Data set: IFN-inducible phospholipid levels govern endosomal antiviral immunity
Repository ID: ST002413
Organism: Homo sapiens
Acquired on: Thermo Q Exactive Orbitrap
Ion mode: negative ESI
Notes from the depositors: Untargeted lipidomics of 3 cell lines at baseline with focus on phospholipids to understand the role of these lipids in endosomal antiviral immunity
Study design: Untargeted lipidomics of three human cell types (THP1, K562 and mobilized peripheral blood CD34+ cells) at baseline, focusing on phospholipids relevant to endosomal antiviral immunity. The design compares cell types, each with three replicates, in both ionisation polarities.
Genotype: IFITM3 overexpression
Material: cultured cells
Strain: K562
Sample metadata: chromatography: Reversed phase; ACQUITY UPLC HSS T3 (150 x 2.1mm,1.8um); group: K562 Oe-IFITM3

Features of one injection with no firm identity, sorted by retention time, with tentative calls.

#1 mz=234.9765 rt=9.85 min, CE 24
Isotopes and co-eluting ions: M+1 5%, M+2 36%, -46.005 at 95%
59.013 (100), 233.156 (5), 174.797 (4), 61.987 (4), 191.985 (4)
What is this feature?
Tentative formulas, best first: C4H9ClO7P- 0.11.

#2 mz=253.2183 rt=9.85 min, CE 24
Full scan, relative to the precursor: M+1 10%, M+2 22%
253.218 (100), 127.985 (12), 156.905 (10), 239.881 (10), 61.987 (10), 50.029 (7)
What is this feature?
Tentative composition C16H29O2-. Possibly formed in the source.

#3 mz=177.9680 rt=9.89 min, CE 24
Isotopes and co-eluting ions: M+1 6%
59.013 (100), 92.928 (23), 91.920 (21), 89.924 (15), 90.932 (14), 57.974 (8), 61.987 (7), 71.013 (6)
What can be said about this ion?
Reads as inorganic or metal-containing ion. (p = 0.80)

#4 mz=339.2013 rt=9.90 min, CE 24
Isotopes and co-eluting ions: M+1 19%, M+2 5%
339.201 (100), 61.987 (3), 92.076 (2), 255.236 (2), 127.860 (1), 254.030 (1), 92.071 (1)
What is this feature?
Tentative composition C19H31O3S-. A better scan would help confirm this.

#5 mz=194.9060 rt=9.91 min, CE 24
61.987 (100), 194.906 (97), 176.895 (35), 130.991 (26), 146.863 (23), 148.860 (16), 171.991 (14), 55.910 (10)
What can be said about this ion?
Reads as inorganic or metal-containing ion. (p = 0.80)

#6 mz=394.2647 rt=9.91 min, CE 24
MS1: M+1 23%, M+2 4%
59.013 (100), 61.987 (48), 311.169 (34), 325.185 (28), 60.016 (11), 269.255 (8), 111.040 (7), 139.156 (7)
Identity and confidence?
Tentative formulas, best first: C19H40NO5S- 0.17.

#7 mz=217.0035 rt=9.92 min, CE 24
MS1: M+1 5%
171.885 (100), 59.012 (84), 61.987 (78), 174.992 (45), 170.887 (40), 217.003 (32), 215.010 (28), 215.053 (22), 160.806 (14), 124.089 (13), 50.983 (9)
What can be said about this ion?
Precursor loses C2H2O to 174.992.

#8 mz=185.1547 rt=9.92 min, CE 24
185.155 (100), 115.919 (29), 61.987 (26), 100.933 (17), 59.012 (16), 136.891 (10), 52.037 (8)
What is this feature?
Tentative composition C11H21O2-. A better scan would help confirm this. The spectrum may be mixed.
